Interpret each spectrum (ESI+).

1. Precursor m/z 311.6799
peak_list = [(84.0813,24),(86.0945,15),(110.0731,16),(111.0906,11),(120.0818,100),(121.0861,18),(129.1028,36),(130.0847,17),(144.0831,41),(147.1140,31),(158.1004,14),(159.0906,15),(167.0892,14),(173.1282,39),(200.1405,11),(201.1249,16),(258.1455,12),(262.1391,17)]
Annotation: Fragments with one fitting formula: 84.0813 C5H10N+. Observed at 178 s.

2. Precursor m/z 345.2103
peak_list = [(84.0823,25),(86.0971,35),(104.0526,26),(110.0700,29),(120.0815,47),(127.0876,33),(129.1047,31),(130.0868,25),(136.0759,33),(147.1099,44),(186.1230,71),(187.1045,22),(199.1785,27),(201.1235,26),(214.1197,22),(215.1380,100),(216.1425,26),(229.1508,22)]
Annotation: C15H29N4O5+; most likely C15H28N4O5 as [M+H]+. No structure assigned. A better scan would help confirm this. Confidence 0.74. Observed at 170 s.
Candidates for C15H28N4O5 [M+H]+, with the chance of each: Asn-Leu-Val, CC(C)CC(NC(=O)C(N)CC(N)=O)C(=O)NC(C(=O)O)C(C)C 0.05 | Asn-Val-Leu, CC(C)CC(NC(=O)C(NC(=O)C(N)CC(N)=O)C(C)C)C(=O)O 0.04 | Leu-Asn-Val, CC(C)CC(N)C(=O)NC(CC(N)=O)C(=O)NC(C(=O)O)C(C)C 0.03 | something else 0.88
Fragment ions: 86.0971 = C5H12N+ | 120.0815 = C8H10N+ | 127.0876 = C6H11N2O+ | 130.0868 = C6H12NO2+ | 136.0759 = C8H10NO+ | 186.1230 = C8H16N3O2+ | 201.1235 = C9H17N2O3+ | 215.1380 = C10H19N2O3+

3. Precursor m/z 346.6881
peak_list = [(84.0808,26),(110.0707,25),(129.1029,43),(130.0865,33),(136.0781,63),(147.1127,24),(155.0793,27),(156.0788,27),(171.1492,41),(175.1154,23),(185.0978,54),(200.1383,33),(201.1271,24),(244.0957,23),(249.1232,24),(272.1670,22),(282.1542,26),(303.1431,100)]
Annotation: Fragments with one fitting formula: 129.1029 C6H13N2O+, 110.0707 C5H8N3+, 84.0808 C5H10N+. Observed at 166 s.

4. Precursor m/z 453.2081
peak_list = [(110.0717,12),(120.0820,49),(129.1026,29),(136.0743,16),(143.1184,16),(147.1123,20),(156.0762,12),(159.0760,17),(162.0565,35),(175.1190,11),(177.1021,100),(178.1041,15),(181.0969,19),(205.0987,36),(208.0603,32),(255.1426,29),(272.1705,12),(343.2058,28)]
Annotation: Fragments with one fitting formula: 159.0760 C6H11N2O3+, 156.0762 C6H10N3O2+, 147.1123 C6H15N2O2+, 143.1184 C7H15N2O+. Observed at 168 s.

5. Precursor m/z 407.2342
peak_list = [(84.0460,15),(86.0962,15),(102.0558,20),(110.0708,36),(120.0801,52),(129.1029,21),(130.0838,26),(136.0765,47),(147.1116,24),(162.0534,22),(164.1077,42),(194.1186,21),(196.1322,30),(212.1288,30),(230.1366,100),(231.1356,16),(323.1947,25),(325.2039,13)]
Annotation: Fragments with one fitting formula: 164.1077 C10H14NO+, 136.0765 C8H10NO+, 129.1029 C6H13N2O+, 120.0801 C8H10N+, 110.0708 C5H8N3+, 102.0558 C4H8NO2+, 86.0962 C5H12N+. Observed at 166 s.

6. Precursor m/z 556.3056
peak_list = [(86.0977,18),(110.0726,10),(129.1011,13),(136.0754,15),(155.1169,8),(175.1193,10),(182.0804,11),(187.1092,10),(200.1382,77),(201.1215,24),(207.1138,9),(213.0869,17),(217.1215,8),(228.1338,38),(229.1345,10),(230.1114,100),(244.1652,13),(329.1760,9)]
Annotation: C24H42N7O8+; most likely C24H41N7O8 as [M+H]+. No structure assigned. A better scan would help confirm this. Confidence 0.87. Observed at 176 s.
Candidates for C24H41N7O8 [M+H]+, with the chance of each: CCC(C)C(NC(=O)C(N)CC(N)=O)C(=O)NC(C(=O)N1CCCC1C(=O)NC(CC(N)=O)C(=O)O)C(C)C (in silico) 0.11 | CC(C)CC(NC(=O)C(N)CC(N)=O)C(=O)NC(C(=O)N1CCCC1C(=O)NC(CC(N)=O)C(=O)O)C(C)C (in silico) 0.04 | CC(NC(=O)CN)C(=O)NC(C(=O)NC(C(=O)N1CCCC1C(=O)NC(CC(N)=O)C(=O)O)C(C)C)C(C)C 0.03 | something else 0.82
Fragment ions: 136.0754 = C8H10NO+ | 175.1193 = C6H15N4O2+ | 182.0804 = C9H12NO3+ | 207.1138 = C11H15N2O2+ | 217.1215 = C14H17O2+ | 228.1338 = C10H18N3O3+ | 230.1114 = C7H14N6O3+• | 244.1652 = C11H22N3O3+

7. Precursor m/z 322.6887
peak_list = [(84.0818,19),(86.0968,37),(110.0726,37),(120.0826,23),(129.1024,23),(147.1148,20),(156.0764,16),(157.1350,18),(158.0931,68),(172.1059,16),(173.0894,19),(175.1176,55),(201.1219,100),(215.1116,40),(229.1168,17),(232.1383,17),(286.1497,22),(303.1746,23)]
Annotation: Fragments with one fitting formula: 86.0968 C5H12N+, 84.0818 C5H10N+. Observed at 177 s.

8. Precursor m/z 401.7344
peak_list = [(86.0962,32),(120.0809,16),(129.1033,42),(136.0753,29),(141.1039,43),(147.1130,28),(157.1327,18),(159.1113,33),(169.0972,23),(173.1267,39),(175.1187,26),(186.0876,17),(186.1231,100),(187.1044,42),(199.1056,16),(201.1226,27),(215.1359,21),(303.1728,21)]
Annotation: Fragments with one fitting formula: 129.1033 C6H13N2O+, 120.0809 C8H10N+, 86.0962 C5H12N+. Observed at 176 s.

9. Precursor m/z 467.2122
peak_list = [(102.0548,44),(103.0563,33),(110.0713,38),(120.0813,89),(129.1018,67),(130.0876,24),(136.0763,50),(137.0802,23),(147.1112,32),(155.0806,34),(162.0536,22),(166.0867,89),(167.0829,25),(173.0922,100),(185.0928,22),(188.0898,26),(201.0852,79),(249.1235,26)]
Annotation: Ion formula probably C21H31N4O8+. Confidence 0.56. Observed at 174 s.
Candidates for C21H30N4O8 [M+H]+, with the chance of each: CC(N)C(=O)NC(CCC(=O)O)C(=O)NC(C(=O)NC(Cc1ccccc1)C(=O)O)C(C)O 0.23 | something else 0.77
Fragment ions: 102.0548 = C4H8NO2+ | 110.0713 = C5H8N3+ | 120.0813 = C8H10N+ | 129.1018 = C6H13N2O+ | 136.0763 = C8H10NO+ | 155.0806 = C7H11N2O2+ | 162.0536 = C7H6N4O+• | 166.0867 = C9H12NO2+ | 173.0922 = C7H13N2O3+ | 185.0928 = C8H13N2O3+ | 249.1235 = C13H17N2O3+

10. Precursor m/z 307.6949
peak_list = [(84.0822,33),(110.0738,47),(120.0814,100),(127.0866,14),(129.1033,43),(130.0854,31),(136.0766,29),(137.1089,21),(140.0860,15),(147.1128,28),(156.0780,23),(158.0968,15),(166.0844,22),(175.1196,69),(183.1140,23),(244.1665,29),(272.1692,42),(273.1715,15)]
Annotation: Not annotated. Observed at 165 s.

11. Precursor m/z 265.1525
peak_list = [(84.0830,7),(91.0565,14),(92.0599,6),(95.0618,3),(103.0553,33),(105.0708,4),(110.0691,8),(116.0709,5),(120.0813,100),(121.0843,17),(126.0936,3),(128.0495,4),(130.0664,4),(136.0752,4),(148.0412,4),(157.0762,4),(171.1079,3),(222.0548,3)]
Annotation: Tentatively 2-(5-aminopentanoylamino)-3-phenylpropanoic acid, NCCCCC(=O)NC(Cc1ccccc1)C(=O)O (C14H20N2O3, [M+H]+). A better scan would help confirm this. Confidence 0.69. Observed at 173 s.
Candidates for C14H20N2O3 [M+H]+, with the chance of each: 2-(5-aminopentanoylamino)-3-phenylpropanoic acid, NCCCCC(=O)NC(Cc1ccccc1)C(=O)O 0.69 | something else 0.31
Fragment ions: 103.0553 = C8H7+ | 116.0709 = C5H10NO2+ | 120.0813 = C8H10N+ | 136.0752 = C8H10NO+

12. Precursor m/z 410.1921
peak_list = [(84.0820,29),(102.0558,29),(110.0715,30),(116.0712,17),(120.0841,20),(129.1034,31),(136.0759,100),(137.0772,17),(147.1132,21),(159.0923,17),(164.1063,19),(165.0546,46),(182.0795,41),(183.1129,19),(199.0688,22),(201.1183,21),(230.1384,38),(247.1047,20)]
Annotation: Ion formula probably C19H28N3O7+. Confidence 0.56. Observed at 163 s.
Candidates for C19H27N3O7 [M+H]+, with the chance of each: Val-Glu-Tyr, CC(C)C(N)C(=O)NC(CCC(=O)O)C(=O)NC(Cc1ccc(O)cc1)C(=O)O 0.15 | something else 0.85
Fragment ions: 102.0558 = C4H8NO2+ | 110.0715 = C5H8N3+ | 116.0712 = C5H10NO2+ | 136.0759 = C8H10NO+ | 147.1132 = C6H15N2O2+ | 159.0923 = C10H11N2+ | 164.1063 = C10H14NO+ | 165.0546 = C9H9O3+ | 183.1129 = C9H15N2O2+ | 230.1384 = C11H20NO4+

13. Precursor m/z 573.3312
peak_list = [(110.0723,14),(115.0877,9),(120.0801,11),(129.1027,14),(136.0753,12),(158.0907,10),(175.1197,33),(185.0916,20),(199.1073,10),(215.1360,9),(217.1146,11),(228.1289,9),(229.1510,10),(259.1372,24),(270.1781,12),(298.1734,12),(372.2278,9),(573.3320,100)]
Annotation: Fragments with one fitting formula: 129.1027 C6H13N2O+, 120.0801 C8H10N+. Observed at 175 s.

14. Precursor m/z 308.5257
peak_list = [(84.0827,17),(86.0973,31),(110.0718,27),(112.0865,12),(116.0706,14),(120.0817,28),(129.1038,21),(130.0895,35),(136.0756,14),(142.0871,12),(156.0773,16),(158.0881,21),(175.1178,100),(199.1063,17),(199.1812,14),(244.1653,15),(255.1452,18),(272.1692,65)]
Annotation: Fragments with one fitting formula: 86.0973 C5H12N+. Observed at 162 s.

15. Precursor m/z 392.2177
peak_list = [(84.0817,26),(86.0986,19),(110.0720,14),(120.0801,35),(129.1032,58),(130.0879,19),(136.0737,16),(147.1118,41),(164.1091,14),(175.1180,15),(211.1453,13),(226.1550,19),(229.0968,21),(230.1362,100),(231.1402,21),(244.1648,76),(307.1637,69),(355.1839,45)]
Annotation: Fragments with one fitting formula: 147.1118 C6H15N2O2+, 129.1032 C6H13N2O+, 120.0801 C8H10N+, 84.0817 C5H10N+. Observed at 165 s.

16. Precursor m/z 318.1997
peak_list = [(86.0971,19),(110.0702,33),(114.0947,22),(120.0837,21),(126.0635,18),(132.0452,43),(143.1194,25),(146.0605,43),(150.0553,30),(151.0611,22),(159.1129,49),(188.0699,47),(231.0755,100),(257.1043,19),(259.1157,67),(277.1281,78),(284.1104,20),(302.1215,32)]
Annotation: Ion formula probably C14H28N3O5+. A better scan would help confirm this. Some main peaks are unassigned, so the spectrum may be mixed. Observed at 173 s.

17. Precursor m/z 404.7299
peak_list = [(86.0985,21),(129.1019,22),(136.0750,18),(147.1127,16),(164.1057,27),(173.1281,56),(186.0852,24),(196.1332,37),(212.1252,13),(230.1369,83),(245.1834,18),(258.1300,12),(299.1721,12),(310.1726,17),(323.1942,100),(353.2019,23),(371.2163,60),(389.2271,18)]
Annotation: Fragments with one fitting formula: 147.1127 C6H15N2O2+. Observed at 176 s.

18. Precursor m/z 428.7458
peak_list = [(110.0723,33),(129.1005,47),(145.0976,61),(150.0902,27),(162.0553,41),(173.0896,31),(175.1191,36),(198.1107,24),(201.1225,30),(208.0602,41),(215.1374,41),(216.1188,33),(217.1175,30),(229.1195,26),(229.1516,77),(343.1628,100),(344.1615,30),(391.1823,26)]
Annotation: No confident match or formula. Observed at 171 s.

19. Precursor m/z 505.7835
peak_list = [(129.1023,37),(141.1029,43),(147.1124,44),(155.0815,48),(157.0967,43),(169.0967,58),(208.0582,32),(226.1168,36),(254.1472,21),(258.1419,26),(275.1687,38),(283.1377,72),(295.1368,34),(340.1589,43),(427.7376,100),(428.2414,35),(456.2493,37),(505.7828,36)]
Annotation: Precursor loses C6H6 to 427.7376. Fragments with one fitting formula: 147.1124 C6H15N2O2+, 141.1029 C7H13N2O+. Observed at 169 s.

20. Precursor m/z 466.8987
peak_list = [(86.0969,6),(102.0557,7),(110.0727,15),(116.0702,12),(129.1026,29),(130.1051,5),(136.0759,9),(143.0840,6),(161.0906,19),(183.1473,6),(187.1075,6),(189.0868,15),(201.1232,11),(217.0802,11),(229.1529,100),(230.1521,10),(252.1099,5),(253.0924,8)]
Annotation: Fragments with one fitting formula: 129.1026 C6H13N2O+, 116.0702 C5H10NO2+, 102.0557 C4H8NO2+, 86.0969 C5H12N+. Observed at 178 s.

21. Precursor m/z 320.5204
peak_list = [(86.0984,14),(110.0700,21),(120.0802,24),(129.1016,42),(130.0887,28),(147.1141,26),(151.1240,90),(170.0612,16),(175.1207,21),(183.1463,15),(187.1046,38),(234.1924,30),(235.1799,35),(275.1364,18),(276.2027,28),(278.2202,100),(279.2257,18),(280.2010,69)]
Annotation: Fragments with one fitting formula: 120.0802 C8H10N+. Observed at 165 s.

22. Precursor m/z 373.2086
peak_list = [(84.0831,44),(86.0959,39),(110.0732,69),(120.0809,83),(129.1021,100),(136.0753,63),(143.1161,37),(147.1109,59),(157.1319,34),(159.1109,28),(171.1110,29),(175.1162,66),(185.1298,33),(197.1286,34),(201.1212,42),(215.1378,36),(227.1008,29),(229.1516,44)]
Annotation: Fragments with one fitting formula: 120.0809 C8H10N+, 86.0959 C5H12N+. Observed at 165 s.

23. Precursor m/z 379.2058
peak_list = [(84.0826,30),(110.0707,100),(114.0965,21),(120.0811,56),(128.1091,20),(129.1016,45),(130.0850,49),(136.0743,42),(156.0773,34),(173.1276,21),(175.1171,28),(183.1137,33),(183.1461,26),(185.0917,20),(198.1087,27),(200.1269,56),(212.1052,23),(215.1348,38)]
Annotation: Fragments with one fitting formula: 120.0811 C8H10N+, 110.0707 C5H8N3+. Observed at 178 s.

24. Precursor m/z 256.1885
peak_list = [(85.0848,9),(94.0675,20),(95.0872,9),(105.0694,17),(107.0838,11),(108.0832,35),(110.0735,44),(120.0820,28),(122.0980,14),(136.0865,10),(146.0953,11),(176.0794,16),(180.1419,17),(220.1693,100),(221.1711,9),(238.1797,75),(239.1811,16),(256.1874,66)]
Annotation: Precursor loses H2O to 238.1797, 2 H2O to 220.1693. Ranked ion formulas (unconfirmed): C14H26NO3+ 0.89. Top candidate: [M+H]+ of C14H25NO3. Under C14H26NO3+: peaks explained: 238.1797 C14H24NO2+, 220.1693 C14H22NO+, 105.0694 C8H9+. Observed at 176 s.

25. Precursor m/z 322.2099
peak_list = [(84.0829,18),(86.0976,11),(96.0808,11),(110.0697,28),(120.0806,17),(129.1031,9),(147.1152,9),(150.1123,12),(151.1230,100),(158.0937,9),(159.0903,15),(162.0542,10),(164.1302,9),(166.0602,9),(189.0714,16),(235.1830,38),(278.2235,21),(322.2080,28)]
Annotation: Fragments with one fitting formula: 151.1230 C9H15N2+, 150.1123 C6H16NO3+, 129.1031 C6H13N2O+, 120.0806 C8H10N+, 96.0808 C6H10N+. Observed at 168 s.

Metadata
Organism: Mus musculus
Acquired on: maXis 4G
Extract: methanol-water (7:3)
Material: caecum
Treatment: glycocholic acid gavage
Title: Bile acids gavage experiment
Repository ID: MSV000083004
